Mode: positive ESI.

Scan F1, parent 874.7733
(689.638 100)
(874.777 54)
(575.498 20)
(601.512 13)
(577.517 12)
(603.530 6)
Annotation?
Composition C55H104NO6+; not identified further. Retention time: 959 s.

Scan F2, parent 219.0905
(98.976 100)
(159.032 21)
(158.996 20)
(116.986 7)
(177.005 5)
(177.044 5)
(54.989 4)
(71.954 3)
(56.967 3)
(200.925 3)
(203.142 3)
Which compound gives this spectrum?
Reads as metal adduct ion. Retention time: 948 s.

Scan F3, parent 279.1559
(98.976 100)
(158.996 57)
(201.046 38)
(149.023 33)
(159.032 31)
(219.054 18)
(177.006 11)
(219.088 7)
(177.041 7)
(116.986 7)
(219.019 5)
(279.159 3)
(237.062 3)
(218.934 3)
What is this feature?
Probably not a sample metabolite as such: calcium adduct ion, CaC10H27N2O4+. Retention time: 710 s.

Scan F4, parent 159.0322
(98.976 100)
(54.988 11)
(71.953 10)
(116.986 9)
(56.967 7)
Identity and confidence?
Reads as inorganic or metal-containing ion. Retention time: 1078 s.

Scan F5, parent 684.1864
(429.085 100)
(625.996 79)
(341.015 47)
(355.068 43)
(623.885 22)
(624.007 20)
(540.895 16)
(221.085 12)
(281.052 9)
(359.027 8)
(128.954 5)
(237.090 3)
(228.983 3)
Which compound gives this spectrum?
Reads as siloxane background ion. Retention time: 923 s.

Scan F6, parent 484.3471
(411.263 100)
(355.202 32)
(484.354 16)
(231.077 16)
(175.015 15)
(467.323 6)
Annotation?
Ranked ion formulas (unconfirmed): C29H46N3O3+ (78% of fragment height). Retention time: 920 s.

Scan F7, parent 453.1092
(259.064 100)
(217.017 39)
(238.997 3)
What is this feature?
Ranked ion formulas (unconfirmed): C19H21N2O11+ (81% of fragment height). Retention time: 1026 s.

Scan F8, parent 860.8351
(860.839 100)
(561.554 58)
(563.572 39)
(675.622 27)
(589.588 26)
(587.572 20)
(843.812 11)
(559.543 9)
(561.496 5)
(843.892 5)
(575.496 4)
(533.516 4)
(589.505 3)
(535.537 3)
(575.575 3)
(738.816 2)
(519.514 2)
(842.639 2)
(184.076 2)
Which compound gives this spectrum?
Ion formula probably C56H110NO4+. Retention time: 691 s.
Fragment ions: 860.839 C56H110NO4+ precursor | 843.812 C56H107O4+ | 589.588 C40H77O2+ | 587.572 C40H75O2+ | 575.575 C39H75O2+ | 563.572 C38H75O2+ | 559.543 C38H71O2+

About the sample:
Run type: pooled QC
Method: positive ion mode
Study: Metabolomics Workbench ST000667 - GNPS - Diabetic Microvascular Plasma/Tissue Comparison
